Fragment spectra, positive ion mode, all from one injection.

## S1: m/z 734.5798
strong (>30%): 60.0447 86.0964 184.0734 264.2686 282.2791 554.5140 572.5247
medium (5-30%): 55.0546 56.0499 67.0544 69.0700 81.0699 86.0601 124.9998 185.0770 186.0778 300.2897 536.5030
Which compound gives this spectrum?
Fragments with one fitting formula: 86.0964 C5H12N+, 86.0601 C4H8NO+, 81.0699 C6H9+, 69.0700 C5H9+, 67.0544 C5H7+, 60.0447 C2H6NO+, 56.0499 C3H6N+, 55.0546 C4H7+. Tentative formulas, best first: C39H81N3O7P+ (96% of fragment height). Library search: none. Observed at 212 s.

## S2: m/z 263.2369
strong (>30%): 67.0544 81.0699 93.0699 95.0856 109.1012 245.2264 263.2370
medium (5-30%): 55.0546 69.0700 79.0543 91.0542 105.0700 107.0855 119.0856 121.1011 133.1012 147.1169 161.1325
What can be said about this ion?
Ion formula C18H31O+; adduct and structure open. Class: Fatty Acyls. Confidence 1.00. Observed at 197 s.
Peaks: 55.0546 C4H7+; 67.0544 C5H7+; 69.0700 C5H9+; 79.0543 C6H7+; 81.0699 C6H9+; 91.0542 C7H7+; 93.0699 C7H9+; 95.0856 C7H11+; 105.0700 C8H9+; 107.0855 C8H11+; 109.1012 C8H13+; 119.0856 C9H11+; 121.1011 C9H13+; 133.1012 C10H13+; 147.1169 C11H15+; 161.1325 C12H17+; 245.2264 C18H29+; 263.2370 C18H31O+ (precursor)

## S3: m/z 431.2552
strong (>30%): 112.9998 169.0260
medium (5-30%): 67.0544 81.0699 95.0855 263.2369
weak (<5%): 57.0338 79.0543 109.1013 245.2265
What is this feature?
Tentative composition C22H40O6P+. This ion alone may not settle the call. Confidence 0.86. Observed at 195 s.
Peaks: 57.0338 C3H5O+; 67.0544 C5H7+; 81.0699 C6H9+; 95.0855 C7H11+; 109.1013 C8H13+; 112.9998 CH6O4P+; 169.0260 C4H10O5P+; 263.2369 C18H31O+

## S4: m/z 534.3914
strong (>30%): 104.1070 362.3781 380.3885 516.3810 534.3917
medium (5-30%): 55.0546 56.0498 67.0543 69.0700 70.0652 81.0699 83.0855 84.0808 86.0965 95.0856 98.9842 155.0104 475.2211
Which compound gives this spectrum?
A weak lead: LPC O-20:2, C28H56NO6P, [M+H]+. Confidence 0.69. Observed at 201 s.
Peaks: 55.0546 C4H7+; 56.0498 C3H6N+; 67.0543 C5H7+; 69.0700 C5H9+; 70.0652 C4H8N+; 81.0699 C6H9+; 83.0855 C6H11+; 84.0808 C5H10N+; 86.0965 C5H12N+; 95.0856 C7H11+; 98.9842 H4O4P+; 104.1070 C5H14NO+; 155.0104 C3H8O5P+; 362.3781 C25H48N+; 380.3885 C25H50NO+; 516.3810 C28H55NO5P+; 534.3917 C28H57NO6P+ (precursor)

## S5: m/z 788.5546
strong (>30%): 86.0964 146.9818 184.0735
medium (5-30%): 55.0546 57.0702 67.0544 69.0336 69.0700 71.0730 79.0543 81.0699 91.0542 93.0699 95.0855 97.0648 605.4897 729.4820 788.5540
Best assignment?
Probably PC O-36:5, C44H80NO7P, as [M+Na]+. Confidence 0.79. Observed at 201 s.
Peaks: 55.0546 C4H7+; 57.0702 C4H9+; 67.0544 C5H7+; 69.0336 C4H5O+; 69.0700 C5H9+; 79.0543 C6H7+; 81.0699 C6H9+; 86.0964 C5H12N+; 91.0542 C7H7+; 93.0699 C7H9+; 95.0855 C7H11+; 97.0648 C6H9O+; 146.9818 C2H5NaO4P+; 729.4820 C41H71NaO7P+; 788.5540 C44H80NNaO7P+ (precursor)

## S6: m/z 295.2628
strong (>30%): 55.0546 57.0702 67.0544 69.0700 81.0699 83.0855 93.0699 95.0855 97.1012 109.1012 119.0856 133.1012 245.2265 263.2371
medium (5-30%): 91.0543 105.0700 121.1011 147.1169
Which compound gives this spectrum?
A weak lead: FA 18:1;O methyl ester, C19H36O3, [M+H-H2O]+. Confidence 0.66. Observed at 210 s.
Peaks: 55.0546 C4H7+; 57.0702 C4H9+; 67.0544 C5H7+; 69.0700 C5H9+; 81.0699 C6H9+; 83.0855 C6H11+; 91.0543 C7H7+; 93.0699 C7H9+; 95.0855 C7H11+; 97.1012 C7H13+; 105.0700 C8H9+; 109.1012 C8H13+; 119.0856 C9H11+; 121.1011 C9H13+; 133.1012 C10H13+; 147.1169 C11H15+; 245.2265 C18H29+; 263.2371 C18H31O+

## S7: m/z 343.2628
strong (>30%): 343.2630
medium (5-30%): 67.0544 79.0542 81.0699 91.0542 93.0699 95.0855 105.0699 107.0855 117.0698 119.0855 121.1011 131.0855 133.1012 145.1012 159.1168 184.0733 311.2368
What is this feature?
Neutral losses: CH4O to 311.2368. Fragments with one fitting formula: 159.1168 C12H15+, 145.1012 C11H13+, 133.1012 C10H13+, 131.0855 C10H11+, 121.1011 C9H13+, 119.0855 C9H11+, 117.0698 C9H9+, 107.0855 C8H11+, 105.0699 C8H9+, 95.0855 C7H11+, 93.0699 C7H9+, 91.0542 C7H7+, 81.0699 C6H9+, 79.0542 C6H7+, 67.0544 C5H7+. Often a marker: 91.0542 (benzyl or tropylium); isomers are possible. No formula scored well. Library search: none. Observed at 205 s.

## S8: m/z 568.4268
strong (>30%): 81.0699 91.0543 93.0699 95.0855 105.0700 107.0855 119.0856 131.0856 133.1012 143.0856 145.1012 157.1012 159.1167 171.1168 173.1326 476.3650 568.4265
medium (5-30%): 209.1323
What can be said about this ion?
Fragments with one fitting formula: 173.1326 C13H17+, 171.1168 C13H15+, 159.1167 C12H15+, 157.1012 C12H13+, 145.1012 C11H13+, 143.0856 C11H11+, 133.1012 C10H13+, 131.0856 C10H11+, 119.0856 C9H11+, 107.0855 C8H11+, 105.0700 C8H9+, 95.0855 C7H11+, 93.0699 C7H9+, 91.0543 C7H7+, 81.0699 C6H9+. Often a marker: 91.0543 (benzyl or tropylium); isomers are possible. Tentative formulas, best first: C36H59NO2P+ (100% of fragment height). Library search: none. Observed at 209 s.

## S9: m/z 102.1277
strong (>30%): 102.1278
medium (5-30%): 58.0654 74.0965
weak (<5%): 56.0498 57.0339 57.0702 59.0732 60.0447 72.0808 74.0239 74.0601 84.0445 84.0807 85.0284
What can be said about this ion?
Tentatively Triethylamine, CCN(CC)CC (C6H15N, [M+H]+). Class: Organonitrogen compounds. Confidence 0.69. Observed at 194 s.
Peaks: 57.0702 C4H9+; 58.0654 C3H8N+; 72.0808 C4H10N+; 74.0965 C4H12N+; 102.1278 C6H16N+ (precursor)
Chance of each structure for C6H15N [M+H]+: Triethylamine, CCN(CC)CC (0.69); hexylamine, CCCCCCN (0.05); not listed (0.26)

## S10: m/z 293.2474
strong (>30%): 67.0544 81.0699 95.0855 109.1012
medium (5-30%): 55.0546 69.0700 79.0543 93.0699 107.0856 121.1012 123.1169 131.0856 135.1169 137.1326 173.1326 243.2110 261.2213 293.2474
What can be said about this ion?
A weak lead: FA 18:3 methyl ester, C19H32O2, [M+H]+. Confidence 0.59. Observed at 190 s.
Peaks: 55.0546 C4H7+; 67.0544 C5H7+; 69.0700 C5H9+; 79.0543 C6H7+; 81.0699 C6H9+; 93.0699 C7H9+; 95.0855 C7H11+; 107.0856 C8H11+; 109.1012 C8H13+; 121.1012 C9H13+; 123.1169 C9H15+; 131.0856 C10H11+; 135.1169 C10H15+; 137.1326 C10H17+; 243.2110 C18H27+; 261.2213 C18H29O+; 293.2474 C19H33O2+ (precursor)

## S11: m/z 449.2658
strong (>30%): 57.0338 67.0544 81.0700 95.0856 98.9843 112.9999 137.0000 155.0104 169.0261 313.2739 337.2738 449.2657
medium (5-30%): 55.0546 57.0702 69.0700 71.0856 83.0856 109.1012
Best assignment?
C22H42O7P+; most likely C22H41O7P as [M+H]+. No structure assigned. Confidence 0.89. Observed at 193 s.
Peaks: 55.0546 C4H7+; 57.0338 C3H5O+; 57.0702 C4H9+; 67.0544 C5H7+; 69.0700 C5H9+; 71.0856 C5H11+; 81.0700 C6H9+; 83.0856 C6H11+; 95.0856 C7H11+; 98.9843 H4O4P+; 109.1012 C8H13+; 112.9999 CH6O4P+; 137.0000 C3H6O4P+; 155.0104 C3H8O5P+; 169.0261 C4H10O5P+; 313.2739 C19H37O3+; 337.2738 C21H37O3+; 449.2657 C22H42O7P+ (precursor)
Chance of each structure for C22H41O7P [M+H]+: CCCCCC=CCC=CCCCCCCCC(=O)OCC(O)COP(=O)(O)OC (0.50); CCCCCC=CCC=CCCCCCCCC(=O)OC(CO)COP(=O)(O)OC (in silico) (0.04); not listed (0.46)

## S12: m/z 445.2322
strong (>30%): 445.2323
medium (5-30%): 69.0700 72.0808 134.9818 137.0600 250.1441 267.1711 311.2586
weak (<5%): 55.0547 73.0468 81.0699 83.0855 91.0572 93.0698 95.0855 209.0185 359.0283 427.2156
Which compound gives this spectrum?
C20H39NaO7P+; most likely C20H39O7P as [M+Na]+. No structure assigned. A better scan would help confirm this. Confidence 0.84. Observed at 197 s.
Peaks: 55.0547 C4H7+; 69.0700 C5H9+; 81.0699 C6H9+; 83.0855 C6H11+; 93.0698 C7H9+; 95.0855 C7H11+; 134.9818 CH5NaO4P+; 137.0600 C8H9O2+; 209.0185 C4H11NaO6P+; 311.2586 C19H35O3+; 445.2323 C20H39NaO7P+ (precursor)
Chance of each structure for C20H39O7P [M+Na]+: CCCCCCC=CCCCCCCCC(=O)OCC(O)COP(=O)(O)OC (in silico) (0.14); not listed (0.86)

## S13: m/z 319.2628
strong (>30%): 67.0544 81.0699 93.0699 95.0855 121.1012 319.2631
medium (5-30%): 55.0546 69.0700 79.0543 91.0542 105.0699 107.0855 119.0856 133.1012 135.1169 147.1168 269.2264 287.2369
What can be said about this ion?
A weak lead: FA 20:3;O methyl ester, C21H36O3, [M+H-H2O]+. Confidence 0.74. Observed at 207 s.
Peaks: 55.0546 C4H7+; 67.0544 C5H7+; 69.0700 C5H9+; 79.0543 C6H7+; 81.0699 C6H9+; 91.0542 C7H7+; 93.0699 C7H9+; 95.0855 C7H11+; 105.0699 C8H9+; 107.0855 C8H11+; 119.0856 C9H11+; 121.1012 C9H13+; 133.1012 C10H13+; 135.1169 C10H15+; 147.1168 C11H15+; 269.2264 C20H29+; 287.2369 C20H31O+; 319.2631 C21H35O2+ (precursor)

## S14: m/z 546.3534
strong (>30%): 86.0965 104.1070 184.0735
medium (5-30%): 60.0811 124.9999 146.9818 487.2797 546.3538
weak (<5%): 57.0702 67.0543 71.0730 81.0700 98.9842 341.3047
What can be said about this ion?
A weak lead: LPC 20:3, C28H52NO7P, [M+H]+. Confidence 0.61. Observed at 190 s.
Peaks: 60.0811 C3H10N+; 86.0965 C5H12N+; 104.1070 C5H14NO+; 124.9999 C2H6O4P+; 184.0735 C5H15NO4P+; 341.3047 C21H41O3+; 546.3538 C28H53NO7P+ (precursor)

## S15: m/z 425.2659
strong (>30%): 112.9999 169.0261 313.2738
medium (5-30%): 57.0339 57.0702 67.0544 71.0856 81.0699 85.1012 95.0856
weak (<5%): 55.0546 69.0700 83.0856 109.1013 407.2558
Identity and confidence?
Tentatively CCCCCCCCCCCCCCCC(=O)OCC(O)COP(=O)(O)OC or a related isomer (C20H41O7P, [M+H]+). Confidence 0.68. Observed at 202 s.
Peaks: 55.0546 C4H7+; 57.0339 C3H5O+; 57.0702 C4H9+; 67.0544 C5H7+; 69.0700 C5H9+; 71.0856 C5H11+; 81.0699 C6H9+; 83.0856 C6H11+; 85.1012 C6H13+; 95.0856 C7H11+; 109.1013 C8H13+; 112.9999 CH6O4P+; 169.0261 C4H10O5P+; 313.2738 C19H37O3+; 407.2558 C20H40O6P+
Chance of each structure for C20H41O7P [M+H]+: CCCCCCCCCCCCCCCC(=O)OCC(O)COP(=O)(O)OC (0.68); CCCCCCCCCCCCCCCC(=O)OC(CO)COP(=O)(O)OC (in silico) (0.03); not listed (0.29)

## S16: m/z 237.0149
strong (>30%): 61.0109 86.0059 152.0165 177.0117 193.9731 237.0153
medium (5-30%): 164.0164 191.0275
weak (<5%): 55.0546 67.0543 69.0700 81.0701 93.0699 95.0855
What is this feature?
Tentatively 2-(4,5-dihydro-1,3-thiazol-2-yl)-1,3-benzothiazol-6-ol, Oc1ccc2nc(C3=NCCS3)sc2c1 (C10H8N2OS2, [M+H]+). Confidence 0.52. Observed at 191 s.
Peaks: 61.0109 C2H5S+; 86.0059 C3H4NS+; 152.0165 C7H6NOS+; 164.0164 C8H6NOS+; 177.0117 C8H5N2OS+; 191.0275 C9H7N2OS+; 237.0153 C10H9N2OS2+ (precursor)
Chance of each structure for C10H8N2OS2 [M+H]+: 2-(4,5-dihydro-1,3-thiazol-2-yl)-1,3-benzothiazol-6-ol, Oc1ccc2nc(C3=NCCS3)sc2c1 (0.52); 2-(4,5-dihydro-1,3-thiazol-2-yl)-1,2-benzothiazol-3-one, O=c1c2ccccc2sn1C1=NCCS1 (0.04); 2-(4,5-dihydro-1,3-thiazol-2-yl)-1,3-benzothiazol-4-ol, Oc1cccc2sc(C3=NCCS3)nc12 (0.04); not listed (0.40)

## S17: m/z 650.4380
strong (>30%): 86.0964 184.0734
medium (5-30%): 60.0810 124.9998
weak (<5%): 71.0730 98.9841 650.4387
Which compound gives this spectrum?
Probably PC 25:1;O, C33H65NO9P, as [M]+. Confidence 0.70. Observed at 190 s.
Peaks: 60.0810 C3H10N+; 86.0964 C5H12N+; 124.9998 C2H6O4P+; 184.0734 C5H15NO4P+; 650.4387 C33H65NO9P+ (precursor)

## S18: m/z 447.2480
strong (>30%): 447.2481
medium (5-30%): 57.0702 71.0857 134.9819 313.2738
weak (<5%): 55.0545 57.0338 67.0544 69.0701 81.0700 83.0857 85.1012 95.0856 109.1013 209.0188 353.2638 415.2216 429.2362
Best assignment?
Tentatively CCCCCCCCCCCCCCCC(=O)OCC(O)COP(=O)(O)OC or a related isomer (C20H41O7P, [M+Na]+). Class: Glycerophospholipids. Confidence 0.52. Observed at 203 s.
Peaks: 55.0545 C4H7+; 57.0338 C3H5O+; 57.0702 C4H9+; 67.0544 C5H7+; 69.0701 C5H9+; 71.0857 C5H11+; 81.0700 C6H9+; 83.0857 C6H11+; 85.1012 C6H13+; 95.0856 C7H11+; 109.1013 C8H13+; 134.9819 CH5NaO4P+; 209.0188 C4H11NaO6P+; 313.2738 C19H37O3+; 415.2216 C19H37NaO6P+; 429.2362 C20H39NaO6P+; 447.2481 C20H41NaO7P+ (precursor)
Chance of each structure for C20H41O7P [M+Na]+: CCCCCCCCCCCCCCCC(=O)OCC(O)COP(=O)(O)OC (0.52); CCCCCCCCCCCCCCCC(=O)OC(CO)COP(=O)(O)OC (in silico) (0.05); not listed (0.43)

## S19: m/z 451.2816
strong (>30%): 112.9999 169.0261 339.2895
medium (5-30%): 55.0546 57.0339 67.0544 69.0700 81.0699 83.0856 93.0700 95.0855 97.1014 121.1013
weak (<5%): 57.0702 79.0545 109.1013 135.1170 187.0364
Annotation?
Tentatively CCCCCCCCC=CCCCCCCCC(=O)OCC(O)COP(=O)(O)OC or a related isomer (C22H43O7P, [M+H]+). Confidence 0.50. Observed at 212 s.
Peaks: 55.0546 C4H7+; 57.0339 C3H5O+; 57.0702 C4H9+; 67.0544 C5H7+; 69.0700 C5H9+; 81.0699 C6H9+; 83.0856 C6H11+; 93.0700 C7H9+; 95.0855 C7H11+; 97.1014 C7H13+; 112.9999 CH6O4P+; 121.1013 C9H13+; 169.0261 C4H10O5P+; 339.2895 C21H39O3+
Chance of each structure for C22H43O7P [M+H]+: CCCCCCCCC=CCCCCCCCC(=O)OCC(O)COP(=O)(O)OC (0.50); CCCCCCCCC=CCCCCCCCC(=O)OC(CO)COP(=O)(O)OC (0.07); not listed (0.43)

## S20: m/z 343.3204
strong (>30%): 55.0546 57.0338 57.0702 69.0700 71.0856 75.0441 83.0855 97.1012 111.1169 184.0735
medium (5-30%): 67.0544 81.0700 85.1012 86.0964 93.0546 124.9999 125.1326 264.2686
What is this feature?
Fragments with one fitting formula: 125.1326 C9H17+, 111.1169 C8H15+, 97.1012 C7H13+, 93.0546 C3H9O3+, 86.0964 C5H12N+, 85.1012 C6H13+, 83.0855 C6H11+, 81.0700 C6H9+, 75.0441 C3H7O2+, 71.0856 C5H11+, 69.0700 C5H9+, 67.0544 C5H7+, 57.0702 C4H9+, 57.0338 C3H5O+, 55.0546 C4H7+. No formula scored well. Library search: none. Observed at 201 s.

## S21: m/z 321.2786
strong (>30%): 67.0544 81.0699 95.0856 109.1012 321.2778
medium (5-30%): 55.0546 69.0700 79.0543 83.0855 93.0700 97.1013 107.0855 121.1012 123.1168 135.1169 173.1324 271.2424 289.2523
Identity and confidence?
A weak lead: FA 20:2;O methyl ester, C21H38O3, [M+H-H2O]+. Confidence 0.85. Observed at 212 s.
Peaks: 55.0546 C4H7+; 67.0544 C5H7+; 69.0700 C5H9+; 79.0543 C6H7+; 81.0699 C6H9+; 83.0855 C6H11+; 93.0700 C7H9+; 95.0856 C7H11+; 97.1013 C7H13+; 107.0855 C8H11+; 109.1012 C8H13+; 121.1012 C9H13+; 123.1168 C9H15+; 135.1169 C10H15+; 173.1324 C13H17+; 271.2424 C20H31+; 289.2523 C20H33O+; 321.2778 C21H37O2+ (precursor)

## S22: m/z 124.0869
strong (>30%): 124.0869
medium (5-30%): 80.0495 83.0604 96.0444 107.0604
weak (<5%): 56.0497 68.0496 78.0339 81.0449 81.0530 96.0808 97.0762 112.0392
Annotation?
Ion formula C6H10N3+; adduct and structure open. Confidence 1.00. Observed at 198 s.
Peaks: 56.0497 C3H6N+; 78.0339 C5H4N+; 80.0495 C5H6N+; 83.0604 C4H7N2+; 107.0604 C6H7N2+; 124.0869 C6H10N3+ (precursor)

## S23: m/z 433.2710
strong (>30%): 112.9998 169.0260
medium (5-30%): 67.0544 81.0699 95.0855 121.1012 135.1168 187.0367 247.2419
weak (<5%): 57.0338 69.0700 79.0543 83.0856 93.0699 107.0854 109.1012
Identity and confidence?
C22H42O6P+; most likely C22H41O6P as [M+H]+. No structure assigned. Confidence 0.86. Observed at 206 s.
Peaks: 67.0544 C5H7+; 69.0700 C5H9+; 79.0543 C6H7+; 81.0699 C6H9+; 93.0699 C7H9+; 95.0855 C7H11+; 109.1012 C8H13+; 112.9998 CH6O4P+; 121.1012 C9H13+; 135.1168 C10H15+; 169.0260 C4H10O5P+; 187.0367 C4H12O6P+; 247.2419 C18H31+
Chance of each structure: CCCCCCCCC=CCCCCCCCC(=O)OCC1COP(=O)(OC)O1 as [M+H]+ (0.26); CCCCCC=CCC=CCCCCCCC=COCC(O)COP(=O)(O)OC as [M+H]+ (in silico) (0.09); CCCCCCCCC=CCCCCCCCC(=O)OCC(O)COP(=O)(O)OC as [M+H-H2O]+ (0.03); not listed (0.62)

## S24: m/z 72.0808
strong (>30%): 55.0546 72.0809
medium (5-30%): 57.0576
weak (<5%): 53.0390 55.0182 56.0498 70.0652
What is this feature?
Ion formula C4H10N+; adduct and structure open. Confidence 1.00. Observed at 208 s.
Peaks: 55.0546 C4H7+; 56.0498 C3H6N+; 72.0809 C4H10N+ (precursor)

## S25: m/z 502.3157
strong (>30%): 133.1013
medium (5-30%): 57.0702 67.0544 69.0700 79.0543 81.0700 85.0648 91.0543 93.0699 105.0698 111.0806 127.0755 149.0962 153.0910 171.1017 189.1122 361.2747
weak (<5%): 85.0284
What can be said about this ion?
[M+NH4]+ of C29H40O6, probably CCCc1ccc(C2OC(C(O)CO)C3OC(c4ccc(CCC)cc4)OC(CCC)C3O2)cc1. Class: Benzene and substituted derivatives. Confidence 0.80. Observed at 193 s.
Peaks: 57.0702 C4H9+; 67.0544 C5H7+; 69.0700 C5H9+; 79.0543 C6H7+; 81.0700 C6H9+; 85.0284 C4H5O2+; 85.0648 C5H9O+; 91.0543 C7H7+ benzyl/tropylium; 93.0699 C7H9+; 105.0698 C8H9+; 111.0806 C7H11O+; 127.0755 C7H11O2+; 133.1013 C10H13+; 149.0962 C10H13O+; 153.0910 C9H13O2+; 171.1017 C9H15O3+; 189.1122 C9H17O4+; 361.2747 C23H37O3+
Chance of each structure for C29H40O6 [M+NH4]+: CCCc1ccc(C2OC(C(O)CO)C3OC(c4ccc(CCC)cc4)OC(CCC)C3O2)cc1 (0.80); not listed (0.20)

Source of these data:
Organism or sample type: Mus musculus
Mass spectrometer: Q Exactive
Setting: 5 cm from anus
Time: 89 days post infection
Health: healthy
Treatment: uninfected control
Method: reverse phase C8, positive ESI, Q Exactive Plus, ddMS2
Material: large intestine tissue
Dataset: Mice GIMap Large-Intestine Positive
